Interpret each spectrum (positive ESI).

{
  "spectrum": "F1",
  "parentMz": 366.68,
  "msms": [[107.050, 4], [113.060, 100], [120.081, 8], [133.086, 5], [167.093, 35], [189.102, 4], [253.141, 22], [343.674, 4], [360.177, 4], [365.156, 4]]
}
Fragments with one fitting formula: 120.081 C8H10N+, 113.060 C6H9O2+. RT 221 s.

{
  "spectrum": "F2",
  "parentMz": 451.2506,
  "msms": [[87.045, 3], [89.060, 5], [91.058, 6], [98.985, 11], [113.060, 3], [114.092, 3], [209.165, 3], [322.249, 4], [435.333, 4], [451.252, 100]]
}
Fragments with one fitting formula: 114.092 C6H12NO+, 113.060 C6H9O2+, 89.060 C4H9O2+, 87.045 C4H7O2+. RT 222 s.

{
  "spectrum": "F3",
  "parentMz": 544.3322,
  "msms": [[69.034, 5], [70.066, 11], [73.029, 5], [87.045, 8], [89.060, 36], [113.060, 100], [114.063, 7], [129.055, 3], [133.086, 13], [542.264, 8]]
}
Fragments with one fitting formula: 113.060 C6H9O2+, 89.060 C4H9O2+, 87.045 C4H7O2+, 73.029 C3H5O2+, 70.066 C4H8N+, 69.034 C4H5O+. RT 222 s.

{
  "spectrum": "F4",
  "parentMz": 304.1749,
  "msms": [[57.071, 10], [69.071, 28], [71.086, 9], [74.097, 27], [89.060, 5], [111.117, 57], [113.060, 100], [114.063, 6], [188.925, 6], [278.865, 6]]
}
Fragments with one fitting formula: 113.060 C6H9O2+, 111.117 C8H15+, 89.060 C4H9O2+, 74.097 C4H12N+, 71.086 C5H11+, 69.071 C5H9+. RT 223 s.

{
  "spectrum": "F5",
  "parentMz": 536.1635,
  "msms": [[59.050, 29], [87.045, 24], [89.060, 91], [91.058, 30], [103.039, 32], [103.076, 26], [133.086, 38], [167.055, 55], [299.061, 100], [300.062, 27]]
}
Fragments with one fitting formula: 103.076 C5H11O2+, 103.039 C4H7O3+, 89.060 C4H9O2+, 87.045 C4H7O2+, 59.050 C3H7O+. RT 223 s.

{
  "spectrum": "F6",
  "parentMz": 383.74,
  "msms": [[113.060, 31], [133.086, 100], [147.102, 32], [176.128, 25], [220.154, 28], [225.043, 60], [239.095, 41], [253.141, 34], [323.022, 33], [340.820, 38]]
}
Fragments with one fitting formula: 113.060 C6H9O2+. RT 224 s.

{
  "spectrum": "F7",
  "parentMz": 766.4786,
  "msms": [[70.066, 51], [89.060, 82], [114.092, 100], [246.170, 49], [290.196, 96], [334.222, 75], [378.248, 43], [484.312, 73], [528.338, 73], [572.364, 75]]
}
Fragments with one fitting formula: 114.092 C6H12NO+, 89.060 C4H9O2+, 70.066 C4H8N+. RT 224 s.

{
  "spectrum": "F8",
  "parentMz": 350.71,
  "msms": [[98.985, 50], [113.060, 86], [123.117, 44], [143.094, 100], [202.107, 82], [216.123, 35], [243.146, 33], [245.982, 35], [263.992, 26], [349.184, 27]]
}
Fragments with one fitting formula: 123.117 C9H15+, 113.060 C6H9O2+. RT 224 s.

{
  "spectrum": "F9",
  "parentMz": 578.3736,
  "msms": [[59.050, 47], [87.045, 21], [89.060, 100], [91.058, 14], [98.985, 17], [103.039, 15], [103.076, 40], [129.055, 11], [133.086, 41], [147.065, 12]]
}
Fragments with one fitting formula: 129.055 C6H9O3+, 103.076 C5H11O2+, 103.039 C4H7O3+, 89.060 C4H9O2+, 87.045 C4H7O2+, 59.050 C3H7O+. RT 224 s.

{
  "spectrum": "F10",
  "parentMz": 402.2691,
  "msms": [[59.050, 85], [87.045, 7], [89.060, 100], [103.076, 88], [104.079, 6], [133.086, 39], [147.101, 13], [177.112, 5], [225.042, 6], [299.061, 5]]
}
Fragments with one fitting formula: 103.076 C5H11O2+, 89.060 C4H9O2+, 87.045 C4H7O2+, 59.050 C3H7O+. RT 225 s.

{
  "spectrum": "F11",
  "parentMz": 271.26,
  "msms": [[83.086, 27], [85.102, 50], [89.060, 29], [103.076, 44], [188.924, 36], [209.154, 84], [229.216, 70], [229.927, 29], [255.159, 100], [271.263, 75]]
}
No annotation. RT 226 s.

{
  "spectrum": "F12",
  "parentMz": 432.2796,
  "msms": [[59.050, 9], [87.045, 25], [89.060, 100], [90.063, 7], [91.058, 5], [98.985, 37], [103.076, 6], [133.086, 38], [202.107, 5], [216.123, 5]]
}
Fragments with one fitting formula: 103.076 C5H11O2+, 89.060 C4H9O2+, 87.045 C4H7O2+, 59.050 C3H7O+. RT 226 s.

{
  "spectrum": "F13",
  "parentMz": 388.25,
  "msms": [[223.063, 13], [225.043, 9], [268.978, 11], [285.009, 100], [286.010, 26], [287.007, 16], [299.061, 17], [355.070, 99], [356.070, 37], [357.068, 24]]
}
Reads as siloxane background ion. RT 227 s.

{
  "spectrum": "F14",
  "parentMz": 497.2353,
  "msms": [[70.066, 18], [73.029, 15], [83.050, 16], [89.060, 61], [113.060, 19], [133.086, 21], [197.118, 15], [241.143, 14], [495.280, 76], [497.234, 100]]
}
Fragments with one fitting formula: 133.086 C6H13O3+, 113.060 C6H9O2+, 89.060 C4H9O2+, 83.050 C5H7O+, 73.029 C3H5O2+, 70.066 C4H8N+. RT 227 s.

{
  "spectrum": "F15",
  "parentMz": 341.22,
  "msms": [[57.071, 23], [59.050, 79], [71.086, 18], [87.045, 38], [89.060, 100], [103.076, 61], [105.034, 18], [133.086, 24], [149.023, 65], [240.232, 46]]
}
Fragments with one fitting formula: 133.086 C6H13O3+, 103.076 C5H11O2+, 89.060 C4H9O2+, 87.045 C4H7O2+, 71.086 C5H11+, 59.050 C3H7O+, 57.071 C4H9+. RT 228 s.

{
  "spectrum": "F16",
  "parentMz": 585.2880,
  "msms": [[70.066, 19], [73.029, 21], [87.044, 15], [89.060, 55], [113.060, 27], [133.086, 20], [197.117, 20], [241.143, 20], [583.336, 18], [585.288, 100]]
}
Fragments with one fitting formula: 133.086 C6H13O3+, 113.060 C6H9O2+, 89.060 C4H9O2+, 87.044 C4H7O2+, 73.029 C3H5O2+, 70.066 C4H8N+. RT 228 s.

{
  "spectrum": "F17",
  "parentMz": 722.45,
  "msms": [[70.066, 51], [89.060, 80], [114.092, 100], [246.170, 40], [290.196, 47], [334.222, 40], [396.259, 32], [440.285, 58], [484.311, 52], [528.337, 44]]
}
Fragments with one fitting formula: 114.092 C6H12NO+, 89.060 C4H9O2+, 70.066 C4H8N+. RT 229 s.

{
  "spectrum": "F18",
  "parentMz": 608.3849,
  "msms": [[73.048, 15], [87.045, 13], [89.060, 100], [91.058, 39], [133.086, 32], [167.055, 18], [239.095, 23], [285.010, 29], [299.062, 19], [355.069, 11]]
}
Fragments with one fitting formula: 133.086 C6H13O3+, 89.060 C4H9O2+, 87.045 C4H7O2+. RT 230 s.

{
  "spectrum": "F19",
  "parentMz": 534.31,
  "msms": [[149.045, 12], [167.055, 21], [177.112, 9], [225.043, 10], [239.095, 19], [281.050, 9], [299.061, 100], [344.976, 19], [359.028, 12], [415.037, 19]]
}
Reads as siloxane background ion. RT 230 s.

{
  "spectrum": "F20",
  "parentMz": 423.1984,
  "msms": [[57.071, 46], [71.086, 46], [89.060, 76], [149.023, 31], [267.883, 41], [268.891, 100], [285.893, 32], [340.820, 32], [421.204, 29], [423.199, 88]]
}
Fragments with one fitting formula: 89.060 C4H9O2+, 71.086 C5H11+. RT 231 s.

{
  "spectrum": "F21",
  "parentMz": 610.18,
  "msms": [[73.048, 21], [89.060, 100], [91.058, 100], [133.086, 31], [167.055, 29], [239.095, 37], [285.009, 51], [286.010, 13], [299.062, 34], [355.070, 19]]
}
Fragments with one fitting formula: 133.086 C6H13O3+, 89.060 C4H9O2+. RT 232 s.

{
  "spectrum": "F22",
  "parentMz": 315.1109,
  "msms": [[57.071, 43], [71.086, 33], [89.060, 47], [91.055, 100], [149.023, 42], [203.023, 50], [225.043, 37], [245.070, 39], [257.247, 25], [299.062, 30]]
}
Fragments with one fitting formula: 91.055 C7H7+, 89.060 C4H9O2+, 71.086 C5H11+. RT 232 s.

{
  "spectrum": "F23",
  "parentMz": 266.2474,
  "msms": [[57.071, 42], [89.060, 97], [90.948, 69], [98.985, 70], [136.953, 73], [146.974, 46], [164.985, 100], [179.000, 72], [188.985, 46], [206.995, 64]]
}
Fragments with one fitting formula: 57.071 C4H9+. RT 232 s.

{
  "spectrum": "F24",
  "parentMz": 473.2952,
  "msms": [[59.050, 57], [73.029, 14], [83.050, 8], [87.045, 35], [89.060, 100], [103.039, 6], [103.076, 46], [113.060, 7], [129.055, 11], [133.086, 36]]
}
Fragments with one fitting formula: 129.055 C6H9O3+, 113.060 C6H9O2+, 103.076 C5H11O2+, 103.039 C4H7O3+, 89.060 C4H9O2+, 87.045 C4H7O2+, 83.050 C5H7O+, 73.029 C3H5O2+, 59.050 C3H7O+. RT 233 s.

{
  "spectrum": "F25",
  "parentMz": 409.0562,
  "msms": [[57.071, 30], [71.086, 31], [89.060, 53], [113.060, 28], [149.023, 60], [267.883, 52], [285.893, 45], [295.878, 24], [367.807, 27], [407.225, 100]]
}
Fragments with one fitting formula: 113.060 C6H9O2+, 89.060 C4H9O2+, 71.086 C5H11+, 57.071 C4H9+. RT 233 s.

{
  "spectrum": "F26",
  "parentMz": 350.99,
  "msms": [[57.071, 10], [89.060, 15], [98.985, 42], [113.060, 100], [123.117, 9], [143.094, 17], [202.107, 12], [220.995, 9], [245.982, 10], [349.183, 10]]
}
Fragments with one fitting formula: 123.117 C9H15+, 113.060 C6H9O2+, 89.060 C4H9O2+, 57.071 C4H9+. RT 235 s.

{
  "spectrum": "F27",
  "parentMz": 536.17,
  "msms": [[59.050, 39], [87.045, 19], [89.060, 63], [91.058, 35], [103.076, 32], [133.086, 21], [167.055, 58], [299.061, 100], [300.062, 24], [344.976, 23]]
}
Reads as siloxane background ion. This scan alone may not settle the call. RT 236 s.

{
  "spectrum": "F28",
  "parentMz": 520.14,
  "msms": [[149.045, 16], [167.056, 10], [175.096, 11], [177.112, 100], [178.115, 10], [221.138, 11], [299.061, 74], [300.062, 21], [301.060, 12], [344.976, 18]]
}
Reads as siloxane background ion. RT 236 s.

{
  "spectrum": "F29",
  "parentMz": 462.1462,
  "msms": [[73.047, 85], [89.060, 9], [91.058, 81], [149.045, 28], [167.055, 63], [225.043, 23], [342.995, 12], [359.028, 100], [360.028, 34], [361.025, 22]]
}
Reads as siloxane background ion. RT 237 s.

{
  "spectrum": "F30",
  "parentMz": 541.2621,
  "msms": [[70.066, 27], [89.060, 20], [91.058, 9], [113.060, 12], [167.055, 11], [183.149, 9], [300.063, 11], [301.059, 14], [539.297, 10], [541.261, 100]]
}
Fragments with one fitting formula: 113.060 C6H9O2+, 89.060 C4H9O2+, 70.066 C4H8N+. RT 238 s.

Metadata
Organism: Theonella swinhoei
Mass spectrometer: Q Exactive
Study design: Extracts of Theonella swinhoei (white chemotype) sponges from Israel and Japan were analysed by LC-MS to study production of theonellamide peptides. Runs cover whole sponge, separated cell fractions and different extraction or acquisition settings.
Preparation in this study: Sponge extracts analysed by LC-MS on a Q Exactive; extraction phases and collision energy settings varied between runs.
Data set: Theonella swinhoei (white chemotype)
